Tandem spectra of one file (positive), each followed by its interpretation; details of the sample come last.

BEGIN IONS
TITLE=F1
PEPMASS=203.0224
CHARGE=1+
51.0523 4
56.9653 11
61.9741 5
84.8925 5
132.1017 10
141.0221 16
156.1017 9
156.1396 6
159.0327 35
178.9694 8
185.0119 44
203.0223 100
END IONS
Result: Probably not a sample metabolite as such: calcium adduct ion, CaC6H11O5+. RT = 0.7 min

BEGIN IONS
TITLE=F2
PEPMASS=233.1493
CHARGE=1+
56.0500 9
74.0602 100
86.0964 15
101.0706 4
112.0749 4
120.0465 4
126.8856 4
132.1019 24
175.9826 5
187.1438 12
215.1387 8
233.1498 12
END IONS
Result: Likely formula C10H20N2O4 ([M+H]+, ion C10H21N2O4+). Class: Carboxylic acids and derivatives. RT = 0.6 min.
Chance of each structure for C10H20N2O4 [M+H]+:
Threonylleucine, CC(C)CC(NC(=O)C(N)C(C)O)C(=O)O: 30%
Thr-Ile, CCC(C)C(NC(=O)C(N)C(C)O)C(=O)O: 10%
none of these: 60%

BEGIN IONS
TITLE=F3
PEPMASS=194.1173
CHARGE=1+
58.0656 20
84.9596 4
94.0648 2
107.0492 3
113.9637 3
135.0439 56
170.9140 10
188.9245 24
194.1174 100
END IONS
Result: Tentatively (4-carboxyphenyl)methyl-trimethylazanium, C[N+](C)(C)Cc1ccc(C(=O)O)cc1 (C11H16NO2, [M]+). Class: Benzene and substituted derivatives. RT = 0.6 min.
Chance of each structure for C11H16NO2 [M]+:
(4-carboxyphenyl)methyl-trimethylazanium, C[N+](C)(C)Cc1ccc(C(=O)O)cc1: 67%
(3-carboxyphenyl)methyl-trimethylazanium, C[N+](C)(C)Cc1cccc(C(=O)O)c1: 3%
none of these: 30%

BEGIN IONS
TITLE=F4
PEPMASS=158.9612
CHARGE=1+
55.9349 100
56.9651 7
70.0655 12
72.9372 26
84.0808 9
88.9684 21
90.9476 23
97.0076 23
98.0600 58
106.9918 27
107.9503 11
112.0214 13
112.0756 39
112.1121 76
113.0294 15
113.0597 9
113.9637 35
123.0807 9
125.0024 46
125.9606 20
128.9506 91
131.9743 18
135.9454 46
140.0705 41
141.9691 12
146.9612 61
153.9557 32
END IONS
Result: Probably not a sample metabolite as such: iron adduct ion, FeC3H5NO3+. RT = 0.6 min

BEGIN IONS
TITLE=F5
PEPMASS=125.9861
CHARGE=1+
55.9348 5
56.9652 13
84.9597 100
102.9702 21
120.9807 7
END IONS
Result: Probably not a sample metabolite as such: calcium adduct ion, CaC3H4NO2+. RT = 0.6 min

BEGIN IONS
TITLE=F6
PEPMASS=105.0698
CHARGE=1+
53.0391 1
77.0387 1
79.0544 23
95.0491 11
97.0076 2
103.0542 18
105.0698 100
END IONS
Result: The ion is C8H9+. RT = 0.6 min

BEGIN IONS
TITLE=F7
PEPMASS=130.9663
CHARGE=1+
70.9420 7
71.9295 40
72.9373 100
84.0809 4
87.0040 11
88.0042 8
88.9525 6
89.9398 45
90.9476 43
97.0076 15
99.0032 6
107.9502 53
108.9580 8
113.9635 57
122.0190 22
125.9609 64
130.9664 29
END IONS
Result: Reads as inorganic or metal-containing ion. RT = 1.0 min

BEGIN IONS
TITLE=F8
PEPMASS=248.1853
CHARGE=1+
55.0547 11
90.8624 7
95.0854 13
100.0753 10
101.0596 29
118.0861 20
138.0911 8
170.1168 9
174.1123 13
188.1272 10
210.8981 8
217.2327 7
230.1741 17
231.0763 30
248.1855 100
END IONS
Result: The ion is C12H26NO4+. RT = 0.5 min

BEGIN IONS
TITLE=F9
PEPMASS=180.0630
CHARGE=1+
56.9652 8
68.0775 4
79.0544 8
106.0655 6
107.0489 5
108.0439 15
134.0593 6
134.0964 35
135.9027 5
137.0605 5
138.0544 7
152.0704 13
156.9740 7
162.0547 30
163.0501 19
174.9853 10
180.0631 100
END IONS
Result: The ion is C7H11NNaO3+. This ion alone may not settle the call. RT = 0.5 min

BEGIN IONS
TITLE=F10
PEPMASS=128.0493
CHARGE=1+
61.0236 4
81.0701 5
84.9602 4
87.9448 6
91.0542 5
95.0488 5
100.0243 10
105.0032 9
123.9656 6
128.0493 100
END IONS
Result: Tentative composition C9H6N+. This ion alone may not settle the call. RT = 1.1 min

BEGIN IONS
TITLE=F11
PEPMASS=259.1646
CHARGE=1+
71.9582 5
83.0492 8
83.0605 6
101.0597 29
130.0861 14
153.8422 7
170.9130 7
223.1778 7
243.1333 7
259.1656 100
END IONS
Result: Likely formula C12H22N2O4 ([M+H]+, ion C12H23N2O4+). Class: Carboxylic acids and derivatives. RT = 0.6 min

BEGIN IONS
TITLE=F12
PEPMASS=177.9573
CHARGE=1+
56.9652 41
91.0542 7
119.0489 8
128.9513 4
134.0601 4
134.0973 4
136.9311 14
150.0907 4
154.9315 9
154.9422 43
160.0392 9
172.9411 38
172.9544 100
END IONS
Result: Reads as inorganic or metal-containing ion. RT = 0.6 min

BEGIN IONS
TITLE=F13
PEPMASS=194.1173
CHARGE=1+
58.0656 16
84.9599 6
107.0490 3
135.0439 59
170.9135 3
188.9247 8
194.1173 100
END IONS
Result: Tentatively (4-carboxyphenyl)methyl-trimethylazanium, C[N+](C)(C)Cc1ccc(C(=O)O)cc1 (C11H16NO2, [M]+). RT = 1.1 min.
Chance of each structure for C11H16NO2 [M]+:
(4-carboxyphenyl)methyl-trimethylazanium, C[N+](C)(C)Cc1ccc(C(=O)O)cc1: 56%
(3-carboxyphenyl)methyl-trimethylazanium, C[N+](C)(C)Cc1cccc(C(=O)O)c1: 6%
none of these: 38%

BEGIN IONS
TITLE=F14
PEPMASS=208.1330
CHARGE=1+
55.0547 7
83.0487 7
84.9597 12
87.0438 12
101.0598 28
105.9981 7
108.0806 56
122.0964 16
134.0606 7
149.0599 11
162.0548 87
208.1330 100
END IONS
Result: The ion is C12H18NO2+. RT = 0.6 min

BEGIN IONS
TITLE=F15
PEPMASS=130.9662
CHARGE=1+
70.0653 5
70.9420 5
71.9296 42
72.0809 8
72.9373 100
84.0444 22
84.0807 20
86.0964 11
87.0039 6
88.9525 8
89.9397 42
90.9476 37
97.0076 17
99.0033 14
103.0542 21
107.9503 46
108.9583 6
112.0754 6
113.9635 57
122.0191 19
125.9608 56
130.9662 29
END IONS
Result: Probably not a sample metabolite as such: iron adduct ion, FeC2H5NO2+. RT = 0.5 min

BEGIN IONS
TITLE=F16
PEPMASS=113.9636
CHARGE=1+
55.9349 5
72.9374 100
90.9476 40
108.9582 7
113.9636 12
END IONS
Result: Reads as inorganic or metal-containing ion. RT = 1.0 min

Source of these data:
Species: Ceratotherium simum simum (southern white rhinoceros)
MS platform: Q Exactive
Study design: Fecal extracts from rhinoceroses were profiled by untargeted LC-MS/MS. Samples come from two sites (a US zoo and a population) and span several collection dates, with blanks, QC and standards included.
This injection: health: healthy; setting: zoo; latitude and longitude as deposited: 32.88 N, 117.23 W; sex: female; method: C18 reverse phase, positive ESI, Q Exactive; extract: methanol-water (1:1); material: feces
Title: SD Zoo - Rhino fecal samples 2019
